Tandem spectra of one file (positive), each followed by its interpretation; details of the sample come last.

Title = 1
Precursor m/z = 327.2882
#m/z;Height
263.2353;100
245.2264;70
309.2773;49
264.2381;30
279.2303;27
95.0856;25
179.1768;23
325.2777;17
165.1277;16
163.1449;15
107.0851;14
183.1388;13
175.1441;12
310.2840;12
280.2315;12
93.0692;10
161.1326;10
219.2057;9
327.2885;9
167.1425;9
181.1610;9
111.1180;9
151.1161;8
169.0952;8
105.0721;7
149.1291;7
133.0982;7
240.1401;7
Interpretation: The ion is C20H39O3+. A better scan would help confirm this. It comes off at 7.6 min.
Peak assignments: m/z 93.0692 C7H9+; m/z 95.0856 C7H11+; m/z 107.0851 C8H11+; m/z 161.1326 C12H17+; m/z 165.1277 C11H17O+; m/z 167.1425 C11H19O+; m/z 183.1388 C11H19O2+; m/z 245.2264 C18H29+ (loss of C2H10O3); m/z 263.2353 C18H31O+ (loss of C2H8O2); m/z 279.2303 C18H31O2+ (loss of C2H8O); m/z 309.2773 C20H37O2+ (loss of H2O); m/z 327.2885 C20H39O3+ precursor

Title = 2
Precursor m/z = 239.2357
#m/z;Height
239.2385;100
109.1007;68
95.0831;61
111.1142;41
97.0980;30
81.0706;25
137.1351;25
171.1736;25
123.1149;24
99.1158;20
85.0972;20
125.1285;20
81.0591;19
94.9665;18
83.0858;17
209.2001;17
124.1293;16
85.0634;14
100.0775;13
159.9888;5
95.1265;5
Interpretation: C16H31O+; most likely C16H30O as [M+H]+. No structure assigned. It comes off at 7.6 min.

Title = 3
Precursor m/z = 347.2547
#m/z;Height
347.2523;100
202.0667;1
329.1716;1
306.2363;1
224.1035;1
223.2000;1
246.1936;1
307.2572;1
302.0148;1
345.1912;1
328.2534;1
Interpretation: Tentative composition C20H36NaO3+. Another ion of the same compound would help confirm this. It comes off at 7.6 min.

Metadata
Organism: Homo sapiens
Acquired on: maXis
Preparation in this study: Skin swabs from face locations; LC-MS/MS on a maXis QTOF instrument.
Material: facial skin swab
Time: day 14, 88 hours after use
Treatment: Colgate facial cleanser
Project: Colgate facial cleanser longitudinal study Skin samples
